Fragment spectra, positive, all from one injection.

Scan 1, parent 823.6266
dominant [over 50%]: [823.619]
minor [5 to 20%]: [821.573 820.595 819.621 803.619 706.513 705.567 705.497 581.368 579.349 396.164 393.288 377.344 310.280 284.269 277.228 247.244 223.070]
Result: Losses from the precursor: HF to 803.619. RT = 11.6 min

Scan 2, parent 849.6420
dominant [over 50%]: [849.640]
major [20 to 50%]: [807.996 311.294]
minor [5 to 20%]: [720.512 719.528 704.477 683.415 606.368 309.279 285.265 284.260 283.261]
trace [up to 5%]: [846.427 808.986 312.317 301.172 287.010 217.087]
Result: Tentative composition C48H90NaO10+. Another ion of the same compound would help confirm this. RT = 11.7 min

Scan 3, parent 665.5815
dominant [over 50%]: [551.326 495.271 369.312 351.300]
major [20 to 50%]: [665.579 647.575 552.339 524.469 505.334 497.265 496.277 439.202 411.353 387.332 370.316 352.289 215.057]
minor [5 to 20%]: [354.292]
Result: Tentative composition C40H77N2O5+. Some main peaks are unassigned, so the spectrum may be mixed. RT = 11.4 min

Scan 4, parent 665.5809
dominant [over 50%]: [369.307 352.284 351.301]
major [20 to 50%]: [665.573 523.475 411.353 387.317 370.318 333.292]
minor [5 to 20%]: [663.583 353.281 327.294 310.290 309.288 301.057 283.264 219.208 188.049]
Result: Tentative composition C40H77N2O5+. RT = 11.8 min

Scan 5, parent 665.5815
dominant [over 50%]: [369.309 351.301 [C21H39N2O2+]]
major [20 to 50%]: [665.581 [C40H77N2O5+ (precursor)] 523.472 [C33H63O4+] 411.356 [C24H47N2O3+] 370.309 353.296 [C24H37N2+] 352.290 334.297 [C21H38N2O+•] 333.295 301.059 237.220 [C16H29O+]]
minor [5 to 20%]: [387.321 [C21H43N2O4+] 375.331 305.295 [C20H37N2+] 245.097 215.047 174.092 [C11H12NO+]]
Result: Likely formula C40H76N2O5 ([M+H]+, ion C40H77N2O5+). Likely class: Carboxylic acids and derivatives. Confidence 0.89. RT = 11.8 min.
Candidates for C40H76N2O5 [M+H]+, with the chance of each: 21% CCCCCCCCCCCCCC(CC(=O)NC(CCCN)C(=O)O)OC(=O)CCCCCCCCCC1CC1CCCCCC; 18% CCCCCCCCCC=CCCCCCCCC(=O)OC(CCCCCCCC)CCCCCCC(=O)NC(CCCN)C(=O)O; 61% not listed

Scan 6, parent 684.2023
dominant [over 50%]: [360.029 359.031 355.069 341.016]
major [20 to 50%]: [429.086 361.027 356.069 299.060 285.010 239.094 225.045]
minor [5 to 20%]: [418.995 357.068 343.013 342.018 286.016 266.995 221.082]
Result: Reads as siloxane background ion. Confidence 0.95. RT = 11.8 min

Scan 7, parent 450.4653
dominant [over 50%]: [368.388 [C24H50NO+ (C6H10 lost)]]
major [20 to 50%]: [450.464 [C30H60NO+ (precursor)] 369.391]
trace [up to 5%]: [447.303 319.218]
Result: Tentative composition C30H60NO+. A better scan would help confirm this. Confidence 0.69. RT = 11.6 min

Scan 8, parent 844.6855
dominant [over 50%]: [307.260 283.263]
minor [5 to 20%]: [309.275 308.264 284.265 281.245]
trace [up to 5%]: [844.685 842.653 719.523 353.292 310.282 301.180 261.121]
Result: Tentative composition C48H94NO10+. A better scan would help confirm this. RT = 11.7 min

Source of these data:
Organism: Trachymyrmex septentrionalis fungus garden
Acquired on: maXis
Material: fungus garden
Extract: dichloromethane/methanol
Method: C18 reversed phase, ESI, maXis Q-TOF
Dataset: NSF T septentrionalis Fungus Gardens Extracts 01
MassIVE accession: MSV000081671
